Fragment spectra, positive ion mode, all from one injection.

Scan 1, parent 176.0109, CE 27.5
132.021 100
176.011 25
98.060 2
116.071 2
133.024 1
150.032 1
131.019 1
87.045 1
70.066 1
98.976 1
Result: Precursor loses CO2 to 132.021. Tentative formulas, best first: C6H7ClNO3+, score 0.52. If right, neutral C6H6ClNO3, [M+H]+.

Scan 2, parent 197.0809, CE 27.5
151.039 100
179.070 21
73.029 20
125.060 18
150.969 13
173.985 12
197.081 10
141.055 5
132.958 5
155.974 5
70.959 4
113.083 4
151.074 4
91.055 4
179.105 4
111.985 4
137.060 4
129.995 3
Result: Precursor loses H2O to 179.070, C2H6O to 151.039. [M+H]+ of C10H12O4; best candidate, uncertain: beta-Hydroxypropiovanillone, COc1cc(C(=O)CCO)ccc1O. Confidence 0.62.
Ranked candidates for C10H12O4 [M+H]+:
  beta-Hydroxypropiovanillone, COc1cc(C(=O)CCO)ccc1O (0.62)
  other (0.38)

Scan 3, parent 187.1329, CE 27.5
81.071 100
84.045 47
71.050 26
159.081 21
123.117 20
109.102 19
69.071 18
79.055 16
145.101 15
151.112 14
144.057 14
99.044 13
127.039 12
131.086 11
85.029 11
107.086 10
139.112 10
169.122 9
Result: Precursor loses 2 H2O to 151.112, CH2O2 + H2O to 123.117. C10H19O3+; most likely C10H18O3 as [M+H]+. No structure assigned. Confidence 0.77.

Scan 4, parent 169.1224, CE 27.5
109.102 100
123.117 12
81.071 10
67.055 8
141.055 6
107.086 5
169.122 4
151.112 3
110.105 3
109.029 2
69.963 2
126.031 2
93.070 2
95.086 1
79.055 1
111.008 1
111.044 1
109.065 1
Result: Precursor loses CH2O2 to 123.117, C2H4O2 to 109.102. C10H17O2+; most likely C10H16O2 as [M+H]+. No structure assigned. Confidence 0.83.

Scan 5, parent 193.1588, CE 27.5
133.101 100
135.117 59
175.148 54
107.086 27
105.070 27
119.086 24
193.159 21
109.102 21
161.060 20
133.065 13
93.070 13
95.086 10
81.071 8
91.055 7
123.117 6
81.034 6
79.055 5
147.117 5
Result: Precursor loses H2O to 175.148. C13H21O+; most likely C13H20O as [M+H]+. No structure assigned. Confidence 0.78.
Ranked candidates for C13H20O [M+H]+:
  Ionone, CC(=O)C=CC1C(C)=CCCC1(C)C (0.09)
  1-(3-methyl-6-prop-1-en-2-ylcyclohex-2-en-1-yl)propan-2-one, C=C(C)C1CCC(C)=CC1CC(C)=O (0.05)
  pseudoionone, CC(=O)C=CC=C(C)CCC=C(C)C (0.04)
  other (0.82)

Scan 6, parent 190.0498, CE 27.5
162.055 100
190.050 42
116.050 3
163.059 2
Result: Precursor loses CO to 162.055. [M+H]+ of C10H7NO3; best candidate, uncertain: Kynurenic acid, O=C(O)c1cc(=O)c2ccccc2[nH]1. Confidence 0.65.
Ranked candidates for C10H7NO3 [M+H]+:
  Kynurenic acid, O=C(O)c1cc(=O)c2ccccc2[nH]1 (0.65)
  8-hydroxy-2-quinolinecarboxylic acid, O=C(O)c1ccc2cccc(O)c2n1 (0.05)
  other (0.30)

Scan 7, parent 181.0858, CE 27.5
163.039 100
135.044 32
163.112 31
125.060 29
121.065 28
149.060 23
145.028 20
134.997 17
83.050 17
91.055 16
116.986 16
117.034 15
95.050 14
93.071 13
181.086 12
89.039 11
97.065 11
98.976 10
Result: Precursor loses CH4O to 149.060, C2H6O to 135.044, C2H4O2 to 121.065. The ion is C10H13O3+. Confidence 0.98.

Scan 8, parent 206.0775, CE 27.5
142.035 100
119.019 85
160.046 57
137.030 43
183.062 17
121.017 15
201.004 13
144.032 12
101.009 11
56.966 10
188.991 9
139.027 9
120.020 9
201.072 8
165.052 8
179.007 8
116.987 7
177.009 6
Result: Likely magnesium adduct ion: MgC8H12N3O2+. Confidence 0.63.

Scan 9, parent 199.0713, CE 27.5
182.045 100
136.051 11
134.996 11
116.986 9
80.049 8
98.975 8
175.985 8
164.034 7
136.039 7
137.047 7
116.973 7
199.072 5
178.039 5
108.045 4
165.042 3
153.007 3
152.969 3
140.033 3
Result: Precursor loses NH3 to 182.045. Tentative formulas, best first: C8H11N2O4+, score 0.74. If right, neutral C8H10N2O4, [M+H]+.

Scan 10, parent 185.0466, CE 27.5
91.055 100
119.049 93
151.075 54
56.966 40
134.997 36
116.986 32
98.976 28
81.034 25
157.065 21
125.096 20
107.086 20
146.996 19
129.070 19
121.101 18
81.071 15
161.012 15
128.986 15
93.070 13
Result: Low-mass fragments fit 93.070 C7H9+, 91.055 C7H7+, 81.071 C6H9+, 81.034 C5H5O+. Commonly read as 91.055 (benzyl or tropylium), though other structures fit.

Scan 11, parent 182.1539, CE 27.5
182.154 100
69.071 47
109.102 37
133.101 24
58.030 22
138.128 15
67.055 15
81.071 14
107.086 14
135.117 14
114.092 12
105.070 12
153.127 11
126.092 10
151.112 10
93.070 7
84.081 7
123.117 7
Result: Precursor loses CH5N to 151.112, C4H8 to 126.092, C5H8 to 114.092. C11H20NO+; most likely C11H19NO as [M+H]+. No structure assigned. Confidence 0.84.

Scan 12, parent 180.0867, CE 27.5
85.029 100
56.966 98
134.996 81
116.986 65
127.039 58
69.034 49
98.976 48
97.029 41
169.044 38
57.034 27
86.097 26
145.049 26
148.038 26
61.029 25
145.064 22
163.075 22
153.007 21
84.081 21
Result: Precursor loses H2O + NH3 to 145.049. Tentative composition C6H14NO5+. Some main peaks are unassigned, so the spectrum may be mixed.

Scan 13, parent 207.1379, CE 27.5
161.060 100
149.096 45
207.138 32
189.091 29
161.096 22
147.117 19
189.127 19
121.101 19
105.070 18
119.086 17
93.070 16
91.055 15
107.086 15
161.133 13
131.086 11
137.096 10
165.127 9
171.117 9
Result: Precursor loses H2O to 189.127, CH2O2 to 161.133, C2H6O to 161.096, C2H4O2 to 147.117. The ion is C13H19O2+. Confidence 1.00.

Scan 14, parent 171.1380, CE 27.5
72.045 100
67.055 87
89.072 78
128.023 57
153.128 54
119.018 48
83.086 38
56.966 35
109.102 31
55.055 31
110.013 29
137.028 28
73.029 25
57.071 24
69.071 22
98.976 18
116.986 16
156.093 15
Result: Precursor loses H2O to 153.128. The ion is C10H19O2+.

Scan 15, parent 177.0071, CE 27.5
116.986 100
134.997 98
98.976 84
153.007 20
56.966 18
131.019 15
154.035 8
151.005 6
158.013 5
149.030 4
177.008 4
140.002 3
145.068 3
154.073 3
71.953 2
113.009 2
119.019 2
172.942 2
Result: Likely calcium adduct ion: CaC4H9O5+. Confidence 0.76.

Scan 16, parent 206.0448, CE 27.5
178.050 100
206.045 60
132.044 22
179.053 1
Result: Precursor loses CO to 178.050, C2H2O3 to 132.044. [M+H]+ of C10H7NO4; best candidate, uncertain: xanthurenic acid, O=C(O)c1cc(O)c2cccc(O)c2n1. Class: Quinolines and derivatives. Confidence 0.52.
Ranked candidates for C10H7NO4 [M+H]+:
  xanthurenic acid, O=C(O)c1cc(O)c2cccc(O)c2n1 (0.52)
  6-hydroxykynurenic acid, O=C(O)c1cc(=O)c2cc(O)ccc2[nH]1 (0.04)
  other (0.44)

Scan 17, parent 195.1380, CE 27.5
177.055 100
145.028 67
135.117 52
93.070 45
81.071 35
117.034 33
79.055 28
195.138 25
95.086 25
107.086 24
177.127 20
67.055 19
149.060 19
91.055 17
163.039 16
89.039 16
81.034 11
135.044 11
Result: Precursor loses H2O to 177.127, C2H4O2 to 135.117. The ion is C12H19O2+. Confidence 1.00.

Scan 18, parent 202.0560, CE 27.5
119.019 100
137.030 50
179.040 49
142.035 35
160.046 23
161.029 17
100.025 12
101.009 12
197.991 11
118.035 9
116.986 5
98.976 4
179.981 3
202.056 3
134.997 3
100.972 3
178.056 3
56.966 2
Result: Precursor loses C2H2O to 160.046, C2H4O2 to 142.035.

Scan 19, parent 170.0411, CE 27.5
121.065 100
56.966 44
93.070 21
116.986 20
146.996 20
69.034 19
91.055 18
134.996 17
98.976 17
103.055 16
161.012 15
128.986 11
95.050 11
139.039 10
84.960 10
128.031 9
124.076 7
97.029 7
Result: Low-mass fragments fit 121.065 C8H9O+, 97.029 C5H5O2+, 95.050 C6H7O+, 93.070 C7H9+, 91.055 C7H7+. Commonly read as 91.055 (benzyl or tropylium), though other structures fit.

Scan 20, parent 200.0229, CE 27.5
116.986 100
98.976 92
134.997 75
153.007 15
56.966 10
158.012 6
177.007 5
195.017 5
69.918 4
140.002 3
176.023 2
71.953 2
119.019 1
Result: Likely inorganic or metal-containing ion. Confidence 0.80.

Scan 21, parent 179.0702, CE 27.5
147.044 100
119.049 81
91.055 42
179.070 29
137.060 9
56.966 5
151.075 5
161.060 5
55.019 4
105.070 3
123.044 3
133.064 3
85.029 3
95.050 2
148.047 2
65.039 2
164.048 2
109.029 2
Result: Precursor loses CH4O to 147.044, C2H4O2 to 119.049. [M+H]+ of C10H10O3; best candidate, uncertain: Methyl 4-hydroxycinnamate, COC(=O)C=Cc1ccc(O)cc1. Confidence 0.67.
Ranked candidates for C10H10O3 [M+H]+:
  Methyl 4-hydroxycinnamate, COC(=O)C=Cc1ccc(O)cc1 (0.67)
  other (0.33)

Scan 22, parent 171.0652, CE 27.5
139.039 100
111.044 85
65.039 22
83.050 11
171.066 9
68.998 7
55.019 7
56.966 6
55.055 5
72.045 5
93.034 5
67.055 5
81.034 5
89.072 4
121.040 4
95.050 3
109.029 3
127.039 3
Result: Precursor loses CH4O to 139.039, C2H4O2 to 111.044. C8H11O4+; most likely C8H10O4 as [M+H]+. No structure assigned. Confidence 0.90.

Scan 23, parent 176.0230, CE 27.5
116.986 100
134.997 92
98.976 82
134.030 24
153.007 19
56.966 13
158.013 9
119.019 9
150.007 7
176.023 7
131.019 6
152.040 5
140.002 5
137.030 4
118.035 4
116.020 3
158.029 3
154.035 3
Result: Likely inorganic or metal-containing ion. Confidence 0.80.

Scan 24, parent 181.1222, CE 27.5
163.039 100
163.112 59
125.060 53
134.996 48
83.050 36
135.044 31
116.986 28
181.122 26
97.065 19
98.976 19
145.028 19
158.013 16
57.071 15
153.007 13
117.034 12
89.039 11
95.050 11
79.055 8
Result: Precursor loses H2O to 163.112, C4H8 to 125.060. The ion is C11H17O2+. Some main peaks are unassigned, so the spectrum may be mixed.

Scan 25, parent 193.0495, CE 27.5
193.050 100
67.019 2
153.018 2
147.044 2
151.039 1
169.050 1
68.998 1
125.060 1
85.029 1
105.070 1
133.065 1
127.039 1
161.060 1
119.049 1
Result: Precursor loses C2H2O to 151.039, CH2O2 to 147.044, C2H2O3 to 119.049. [M+H]+ of C10H8O4; best candidate, uncertain: Noreugenin, Cc1cc(=O)c2c(O)cc(O)cc2o1. Confidence 0.52.
Ranked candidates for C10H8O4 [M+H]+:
  Noreugenin, Cc1cc(=O)c2c(O)cc(O)cc2o1 (0.52)
  2,7-dimethylpyrano[2,3-b]pyran-4,5-dione, Cc1cc(=O)c2c(=O)cc(C)oc2o1 (0.04)
  other (0.44)

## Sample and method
Study organism: Michelia maudiae
Instrument: Q Exactive
Dataset: Reference metabolome of Michelia maudiae, several tissues, redundant spectra removed
